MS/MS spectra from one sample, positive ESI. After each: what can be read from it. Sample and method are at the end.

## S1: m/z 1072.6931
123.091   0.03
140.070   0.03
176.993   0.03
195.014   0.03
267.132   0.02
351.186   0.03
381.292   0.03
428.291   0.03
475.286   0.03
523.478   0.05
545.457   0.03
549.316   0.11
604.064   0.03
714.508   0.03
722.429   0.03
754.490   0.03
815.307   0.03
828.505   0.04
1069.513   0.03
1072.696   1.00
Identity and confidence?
Likely formula C54H95N7O13 ([M+Na]+, ion C54H95N7NaO13+). A better scan would help confirm this. tR 8.0 min.

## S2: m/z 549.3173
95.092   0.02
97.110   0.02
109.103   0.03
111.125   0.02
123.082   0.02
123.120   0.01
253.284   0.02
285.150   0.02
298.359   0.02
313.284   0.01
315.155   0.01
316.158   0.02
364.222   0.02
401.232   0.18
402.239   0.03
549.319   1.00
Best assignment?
Tentative composition C32H46NaO6+. This ion alone may not settle the call. tR 8.1 min.

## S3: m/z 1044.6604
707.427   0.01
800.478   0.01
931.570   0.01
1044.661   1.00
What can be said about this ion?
Likely formula C52H91N7O13 ([M+Na]+, ion C52H91N7NaO13+). Likely class: Peptidomimetics. tR 7.6 min.
Possible structures for C52H91N7O13 [M+Na]+ (probability): CCC(C)C1NC(=O)C(CC(C)C)NC(=O)C(CC(=O)O)NC(=O)C(C(C)C)NC(=O)C(CC(C)C)NC(=O)C(CC(C)C)NC(=O)C(CCC(=O)O)NC(=O)CC(CCCCCCCCC(C)C)OC1=O (0.06); Surfactin B, CC(C)CCCCCCCCC1CC(=O)NC(CCC(=O)O)C(=O)NC(CC(C)C)C(=O)NC(CC(C)C)C(=O)NC(C(C)C)C(=O)NC(CC(=O)O)C(=O)NC(CC(C)C)C(=O)NC(CC(C)C)C(=O)O1 (0.05); Surfactin, CCCCCCCCCCCC1CC(=O)NC(CCC(=O)O)C(=O)NC(CC(C)C)C(=O)NC(CC(C)C)C(=O)NC(C(C)C)C(=O)NC(CC(=O)O)C(=O)NC(CC(C)C)C(=O)NC(CC(C)C)C(=O)O1 (0.03); other (0.86)

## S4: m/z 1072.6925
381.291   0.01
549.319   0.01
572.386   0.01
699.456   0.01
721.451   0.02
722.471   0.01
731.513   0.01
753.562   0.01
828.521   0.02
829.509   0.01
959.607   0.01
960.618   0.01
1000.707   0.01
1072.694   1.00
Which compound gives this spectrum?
Tentative composition C54H95N7NaO13+. tR 7.9 min.

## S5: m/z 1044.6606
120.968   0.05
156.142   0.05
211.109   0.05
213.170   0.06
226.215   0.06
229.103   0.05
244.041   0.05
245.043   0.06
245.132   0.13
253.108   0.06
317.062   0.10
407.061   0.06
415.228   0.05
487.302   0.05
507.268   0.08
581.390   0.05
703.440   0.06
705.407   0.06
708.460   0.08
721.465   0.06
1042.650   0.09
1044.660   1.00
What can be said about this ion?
[M+Na]+ of C52H91N7O13; probably Surfactin B, CC(C)CCCCCCCCC1CC(=O)NC(CCC(=O)O)C(=O)NC(CC(C)C)C(=O)NC(CC(C)C)C(=O)NC(C(C)C)C(=O)NC(CC(=O)O)C(=O)NC(CC(C)C)C(=O)NC(CC(C)C)C(=O)O1 or a near isomer. A better scan would help confirm this. tR 7.5 min.
Possible structures for C52H91N7O13 [M+Na]+ (probability): Surfactin B, CC(C)CCCCCCCCC1CC(=O)NC(CCC(=O)O)C(=O)NC(CC(C)C)C(=O)NC(CC(C)C)C(=O)NC(C(C)C)C(=O)NC(CC(=O)O)C(=O)NC(CC(C)C)C(=O)NC(CC(C)C)C(=O)O1 (0.22); Surfactin, CCCCCCCCCCCC1CC(=O)NC(CCC(=O)O)C(=O)NC(CC(C)C)C(=O)NC(CC(C)C)C(=O)NC(C(C)C)C(=O)NC(CC(=O)O)C(=O)NC(CC(C)C)C(=O)NC(CC(C)C)C(=O)O1 (0.08); [Leu4]Surfactin, CC(C)CCCCCCCC1CC(=O)NC(CCC(=O)O)C(=O)NC(CC(C)C)C(=O)NC(CC(C)C)C(=O)NC(CC(C)C)C(=O)NC(CC(=O)O)C(=O)NC(CC(C)C)C(=O)NC(CC(C)C)C(=O)O1 (0.04); other (0.66)

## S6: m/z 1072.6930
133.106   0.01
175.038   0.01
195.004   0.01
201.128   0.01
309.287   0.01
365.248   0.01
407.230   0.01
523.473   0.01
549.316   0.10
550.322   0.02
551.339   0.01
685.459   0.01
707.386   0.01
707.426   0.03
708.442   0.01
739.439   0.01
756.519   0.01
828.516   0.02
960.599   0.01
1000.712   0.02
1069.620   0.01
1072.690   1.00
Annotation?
Likely formula C54H95N7O13 ([M+Na]+, ion C54H95N7NaO13+). A better scan would help confirm this. tR 8.0 min.

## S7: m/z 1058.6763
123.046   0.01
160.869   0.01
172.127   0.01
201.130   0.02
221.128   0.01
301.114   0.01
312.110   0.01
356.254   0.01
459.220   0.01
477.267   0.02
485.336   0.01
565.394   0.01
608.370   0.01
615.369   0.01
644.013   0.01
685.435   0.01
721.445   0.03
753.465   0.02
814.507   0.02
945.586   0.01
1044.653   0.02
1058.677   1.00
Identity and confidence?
Peaks explained: 1044.653 C52H91N7NaO13+, 123.046 C7H7O2+. Tentative composition C53H93N7NaO13+. Likely class: Peptidomimetics. tR 7.8 min.
Possible structures for C53H93N7O13 [M+Na]+ (probability): Surfactin C, CC(C)CCCCCCCCCC1CC(O)=NC(CCC(=O)O)C(O)=NC(CC(C)C)C(O)=NC(CC(C)C)C(O)=NC(C(C)C)C(O)=NC(CC(=O)O)C(O)=NC(CC(C)C)C(O)=NC(CC(C)C)C(=O)O1 (0.12); other (0.88)

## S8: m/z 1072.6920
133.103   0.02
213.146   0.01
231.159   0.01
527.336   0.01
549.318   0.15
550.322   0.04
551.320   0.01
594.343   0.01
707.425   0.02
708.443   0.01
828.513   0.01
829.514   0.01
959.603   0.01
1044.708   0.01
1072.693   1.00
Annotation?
Tentative composition C54H95N7NaO13+. tR 8.1 min.

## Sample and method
Organism or sample type: Bacillus subtilis
MS platform: maXis
Strain: EA-CB0015
Genotype: morphotype T
Title: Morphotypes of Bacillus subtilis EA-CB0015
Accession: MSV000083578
